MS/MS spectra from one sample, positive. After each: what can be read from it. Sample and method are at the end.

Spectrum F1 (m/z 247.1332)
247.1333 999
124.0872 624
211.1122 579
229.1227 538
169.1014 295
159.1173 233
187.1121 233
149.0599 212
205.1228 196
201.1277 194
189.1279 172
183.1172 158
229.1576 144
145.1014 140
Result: The ion is C15H19O3+. Confidence 1.00. Elutes at 8.5 min.
Peak assignments: m/z 145.1014 C11H13+ | m/z 149.0599 C9H9O2+ (loss of C6H10O) | m/z 159.1173 C12H15+ (loss of C3H4O3) | m/z 169.1014 C13H13+ (loss of C2H6O3) | m/z 183.1172 C14H15+ (loss of CH2O2 + H2O) | m/z 187.1121 C13H15O+ (loss of C2H4O2) | m/z 189.1279 C13H17O+ (loss of C2H2O2) | m/z 201.1277 C14H17O+ (loss of CH2O2) | m/z 205.1228 C13H17O2+ (loss of C2H2O) | m/z 211.1122 C15H15O+ (loss of 2 H2O) | m/z 229.1227 C15H17O2+ (loss of H2O) | m/z 247.1333 C15H19O3+ precursor

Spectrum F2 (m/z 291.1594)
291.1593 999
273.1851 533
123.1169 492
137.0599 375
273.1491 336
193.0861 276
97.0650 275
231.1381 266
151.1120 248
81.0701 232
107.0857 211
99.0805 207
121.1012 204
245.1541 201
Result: The ion is C17H23O4+. Confidence 1.00. Elutes at 8.8 min.
Peak assignments: m/z 81.0701 C6H9+ | m/z 97.0650 C6H9O+ | m/z 99.0805 C6H11O+ | m/z 107.0857 C8H11+ | m/z 121.1012 C9H13+ | m/z 123.1169 C9H15+ | m/z 137.0599 C8H9O2+ | m/z 151.1120 C10H15O+ | m/z 193.0861 C11H13O3+ (loss of C6H10O) | m/z 231.1381 C15H19O2+ (loss of C2H4O2) | m/z 245.1541 C16H21O2+ (loss of CH2O2) | m/z 273.1491 C17H21O3+ (loss of H2O) | m/z 291.1593 C17H23O4+ precursor

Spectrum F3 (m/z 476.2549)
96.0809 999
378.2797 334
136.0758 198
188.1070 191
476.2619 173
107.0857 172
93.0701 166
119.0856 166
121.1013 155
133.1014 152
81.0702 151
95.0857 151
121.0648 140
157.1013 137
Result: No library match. No confident formula. By mass alone: 157.1013 C12H13+, 136.0758 C8H10NO+, 133.1014 C10H13+, 121.1013 C9H13+, 121.0648 C8H9O+, 119.0856 C9H11+, 107.0857 C8H11+, 96.0809 C6H10N+, 95.0857 C7H11+, 93.0701 C7H9+, 81.0702 C6H9+. Elutes at 9.3 min.

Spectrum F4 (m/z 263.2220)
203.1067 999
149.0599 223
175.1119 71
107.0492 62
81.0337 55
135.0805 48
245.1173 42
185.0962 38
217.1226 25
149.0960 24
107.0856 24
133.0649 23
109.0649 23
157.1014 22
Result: The ion is C14H31O4+. A better scan would help confirm this. Some main peaks are unassigned, so the spectrum may be mixed. Elutes at 9.4 min.

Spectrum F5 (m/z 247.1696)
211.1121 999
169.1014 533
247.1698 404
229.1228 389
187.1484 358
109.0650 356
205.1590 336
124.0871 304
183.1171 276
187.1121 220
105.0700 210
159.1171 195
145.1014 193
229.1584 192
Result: The ion is C16H23O2+. Confidence 1.00. Elutes at 8.5 min.
Peak assignments: m/z 105.0700 C8H9+ | m/z 109.0650 C7H9O+ | m/z 145.1014 C11H13+ | m/z 159.1171 C12H15+ (loss of C4H8O2) | m/z 169.1014 C13H13+ (loss of C3H10O2) | m/z 183.1171 C14H15+ (loss of C2H8O2) | m/z 187.1121 C13H15O+ (loss of C3H8O) | m/z 187.1484 C14H19+ (loss of C2H4O2) | m/z 205.1590 C14H21O+ (loss of C2H2O) | m/z 229.1584 C16H21O+ (loss of H2O) | m/z 247.1698 C16H23O2+ precursor

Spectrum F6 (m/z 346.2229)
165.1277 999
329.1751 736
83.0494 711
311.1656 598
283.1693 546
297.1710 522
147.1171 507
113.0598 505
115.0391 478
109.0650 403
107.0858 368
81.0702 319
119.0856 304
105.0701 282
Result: Ion formula probably C17H32NO6+. This spectrum alone may not be enough to confirm it. Confidence 0.68. Elutes at 9.3 min.
Peak assignments: m/z 81.0702 C6H9+ | m/z 83.0494 C5H7O+ | m/z 105.0701 C8H9+ | m/z 107.0858 C8H11+ | m/z 109.0650 C7H9O+ | m/z 113.0598 C6H9O2+ | m/z 115.0391 C5H7O3+ | m/z 119.0856 C9H11+ | m/z 147.1171 C11H15+ | m/z 165.1277 C11H17O+

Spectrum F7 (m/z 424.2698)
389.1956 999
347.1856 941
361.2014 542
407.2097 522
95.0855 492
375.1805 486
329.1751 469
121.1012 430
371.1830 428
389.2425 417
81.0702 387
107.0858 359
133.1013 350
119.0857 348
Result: Likely formula C23H34O6 ([M+NH4]+, ion C23H38NO6+). Confidence 0.90. Elutes at 8.5 min.
Peak assignments: m/z 81.0702 C6H9+ | m/z 95.0855 C7H11+ | m/z 107.0858 C8H11+ | m/z 119.0857 C9H11+ | m/z 121.1012 C9H13+ | m/z 133.1013 C10H13+ | m/z 329.1751 C20H25O4+ (loss of C3H13NO2) | m/z 347.1856 C20H27O5+ (loss of C3H11NO) | m/z 361.2014 C21H29O5+ (loss of C2H9NO)

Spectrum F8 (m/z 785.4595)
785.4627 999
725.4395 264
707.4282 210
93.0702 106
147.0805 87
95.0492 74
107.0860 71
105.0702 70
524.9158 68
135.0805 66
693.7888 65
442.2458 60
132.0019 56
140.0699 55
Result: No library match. No confident formula. Neutral losses: C2H4O2 to 725.4395. By mass alone: 135.0805 C9H11O+, 107.0860 C8H11+, 105.0702 C8H9+, 95.0492 C6H7O+, 93.0702 C7H9+. Elutes at 8.5 min.

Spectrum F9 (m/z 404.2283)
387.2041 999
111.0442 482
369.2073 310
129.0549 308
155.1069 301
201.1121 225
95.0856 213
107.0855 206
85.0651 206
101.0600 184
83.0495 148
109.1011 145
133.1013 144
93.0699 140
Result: Likely formula C19H30O8 ([M+NH4]+, ion C19H34NO8+). Confidence 0.94. Elutes at 9.3 min.
Peak assignments: m/z 83.0495 C5H7O+ | m/z 85.0651 C5H9O+ | m/z 93.0699 C7H9+ | m/z 95.0856 C7H11+ | m/z 101.0600 C5H9O2+ | m/z 107.0855 C8H11+ | m/z 109.1011 C8H13+ | m/z 111.0442 C6H7O2+ | m/z 129.0549 C6H9O3+ | m/z 133.1013 C10H13+ | m/z 155.1069 C9H15O2+ | m/z 201.1121 C10H17O4+

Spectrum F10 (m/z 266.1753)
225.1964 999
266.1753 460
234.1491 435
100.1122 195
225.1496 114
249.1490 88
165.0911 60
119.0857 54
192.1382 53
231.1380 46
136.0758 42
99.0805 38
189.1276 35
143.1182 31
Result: Ion formula probably C15H24NO3+. Elutes at 8.4 min.

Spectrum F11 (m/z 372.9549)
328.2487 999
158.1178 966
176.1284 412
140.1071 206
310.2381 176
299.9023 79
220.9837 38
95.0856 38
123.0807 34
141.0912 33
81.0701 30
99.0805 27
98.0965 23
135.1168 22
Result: Ion formula probably C13H15Br2N2O+. Some main peaks are unassigned, so the spectrum may be mixed. Elutes at 8.8 min.

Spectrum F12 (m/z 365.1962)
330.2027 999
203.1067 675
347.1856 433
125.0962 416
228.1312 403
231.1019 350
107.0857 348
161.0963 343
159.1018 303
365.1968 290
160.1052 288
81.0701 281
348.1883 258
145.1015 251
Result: Likely formula C20H28O6 ([M+H]+, ion C20H29O6+). Confidence 0.83. Elutes at 8.3 min.
Peak assignments: m/z 81.0701 C6H9+ | m/z 107.0857 C8H11+ | m/z 125.0962 C8H13O+ | m/z 145.1015 C11H13+ | m/z 159.1018 C8H15O3+ | m/z 161.0963 C11H13O+ | m/z 203.1067 C13H15O2+ | m/z 231.1019 C14H15O3+ | m/z 347.1856 C20H27O5+ (loss of H2O) | m/z 365.1968 C20H29O6+ precursor
Ranked candidates for C20H28O6 [M+H]+: CC1C(=O)C23CC1CCC2C12COC(O)C1C(C)(C)C(O)CC2OC3=O, p=0.04 | CC(C)C1C(O)C2OC23C2(C)CCC4=C(COC4=O)C2COC3(C)C1O, p=0.03 | CC1CC2OC(=O)C3(C)C(=O)CCC(C)(C23)C12CCC1(COC(O)C1)O2, p=0.03 | other, p=0.90

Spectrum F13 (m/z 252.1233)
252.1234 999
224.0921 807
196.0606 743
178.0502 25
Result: [M+H]+ of C13H17NO4, probably CCOC(=O)c1cc(C(=O)OCC)c(C)nc1C. Class: Pyridines and derivatives. Confidence 0.73. Elutes at 8.9 min.
Peak assignments: m/z 196.0606 C9H10NO4+ (loss of C4H8) | m/z 224.0921 C11H14NO4+ (loss of C2H4) | m/z 252.1234 C13H18NO4+ precursor
Ranked candidates for C13H17NO4 [M+H]+: CCOC(=O)c1cc(C(=O)OCC)c(C)nc1C, p=0.73 | diethyl 2-ethylpyridine-3,5-dicarboxylate, CCOC(=O)c1cnc(CC)c(C(=O)OCC)c1, p=0.08 | other, p=0.19

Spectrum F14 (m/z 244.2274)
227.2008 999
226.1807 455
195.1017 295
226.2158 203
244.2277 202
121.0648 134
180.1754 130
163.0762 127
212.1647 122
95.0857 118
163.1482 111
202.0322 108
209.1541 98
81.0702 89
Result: [M+H]+ of C14H29NO2; a weak lead is N-lauroylethanolamine, CCCCCCCCCCCC(=O)NCCO or something close to it. Confidence 0.57. Elutes at 8.6 min.
Peak assignments: m/z 81.0702 C6H9+ | m/z 95.0857 C7H11+ | m/z 163.1482 C12H19+ (loss of C2H11NO2) | m/z 180.1754 C12H22N+ (loss of C2H8O2) | m/z 226.2158 C14H28NO+ (loss of H2O) | m/z 227.2008 C14H27O2+ (loss of NH3) | m/z 244.2277 C14H30NO2+ precursor
Ranked candidates for C14H29NO2 [M+H]+: N-lauroylethanolamine, CCCCCCCCCCCC(=O)NCCO, p=0.43 | other, p=0.57

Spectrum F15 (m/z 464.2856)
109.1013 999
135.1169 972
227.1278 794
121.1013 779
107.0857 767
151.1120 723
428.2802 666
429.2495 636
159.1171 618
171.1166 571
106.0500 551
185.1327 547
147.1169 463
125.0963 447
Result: Ion formula probably C22H42NO9+. Confidence 0.56. Elutes at 9.2 min.
Peak assignments: m/z 107.0857 C8H11+ | m/z 109.1013 C8H13+ | m/z 121.1013 C9H13+ | m/z 125.0963 C8H13O+ | m/z 135.1169 C10H15+ | m/z 147.1169 C11H15+ | m/z 151.1120 C10H15O+ | m/z 159.1171 C12H15+ | m/z 171.1166 C13H15+ | m/z 185.1327 C14H17+ | m/z 227.1278 C12H19O4+ | m/z 429.2495 C22H37O8+ (loss of H2O + NH3)

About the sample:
Source given for the study: Ocean Environmental Samples
Mass spectrometer: Q Exactive
Sample metadata: method: Q Exactive
Data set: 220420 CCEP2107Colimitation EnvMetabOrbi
